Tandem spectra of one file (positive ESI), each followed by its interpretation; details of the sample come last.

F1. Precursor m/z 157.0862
55.9349 / 9; 69.0702 / 31 (C5H9+ loss of C3H4O3); 88.9686 / 4; 93.0700 / 12 (C7H9+ loss of CH2O2 + H2O); 95.0857 / 9 (C7H11+ loss of CH2O3); 97.0078 / 11; 97.0649 / 100 (C6H9O+ loss of C2H4O2); 98.0683 / 7; 106.9921 / 24; 111.0807 / 32 (C7H11O+ loss of CH2O2); 111.9684 / 7; 112.0760 / 5; 125.0028 / 26; 128.9511 / 19; 135.9458 / 8; 139.0758 / 12 (C8H11O2+ loss of H2O); 146.9615 / 5
Interpretation: Ion C8H13O3+, likely [M+H]+ of C8H12O3; structure open. Eluted at 1.4 min.

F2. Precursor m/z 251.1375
61.9147 / 8; 72.0812 / 36 (C4H10N+); 84.0811 / 14 (C5H10N+); 85.0649 / 10 (C5H9O+); 87.0444 / 14 (C4H7O2+); 91.8906 / 11; 124.0763 / 11 (C7H10NO+); 138.0528 / 48 (C5H9NNaO2+); 154.0846 / 21 (C6H13NNaO2+ loss of C5H7NO); 175.0746 / 8; 175.1128 / 9; 180.1026 / 9 (C10H14NO2+ loss of CH6NNaO); 205.1339 / 13; 206.0816 / 34; 206.1179 / 12; 234.0775 / 11; 234.1129 / 19; 251.1369 / 100 (C11H20N2NaO3+ precursor)
Interpretation: Ion C11H20N2NaO3+, likely [M+Na]+ of C11H20N2O3; structure open. A better scan would help confirm this. Eluted at 1.4 min.
Structure candidates for C11H20N2O3 [M+Na]+, most likely first: Leucylproline, CC(C)CC(N)C(=O)N1CCCC1C(=O)O 0.18; H-Ile-Pro-OH, CCC(C)C(N)C(=O)N1CCCC1C(=O)O 0.05; 1-(pentylcarbamoyl)pyrrolidine-2-carboxylic acid, CCCCCNC(=O)N1CCCC1C(=O)O 0.03; not listed 0.74

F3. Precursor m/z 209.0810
62.0605 / 30; 87.0442 / 29 (C4H7O2+); 95.0605 / 23; 96.0444 / 48; 105.0337 / 13 (C7H5O+); 107.0494 / 28 (C7H7O+); 121.0651 / 13 (C8H9O+ loss of C3H4O3); 149.0600 / 100 (C9H9O2+ loss of C2H4O2); 151.0757 / 18 (C9H11O2+ loss of C2H2O2); 155.1068 / 68; 162.1278 / 14; 163.0756 / 46 (C10H11O2+ loss of CH2O2); 164.0708 / 17; 190.0870 / 16; 190.1231 / 66; 191.0707 / 65 (C11H11O3+ loss of H2O); 192.1022 / 32; 209.0809 / 55 (C11H13O4+ precursor)
Interpretation: Ion formula C11H13O4+; adduct and structure open. A better scan would help confirm this. Eluted at 1.4 min.

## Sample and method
Sample origin: Homo sapiens
Mass spectrometer: Q Exactive
Study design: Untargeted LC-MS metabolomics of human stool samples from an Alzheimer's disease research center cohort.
Material: stool
Dataset: U19 Stanford ADRC Samples
MassIVE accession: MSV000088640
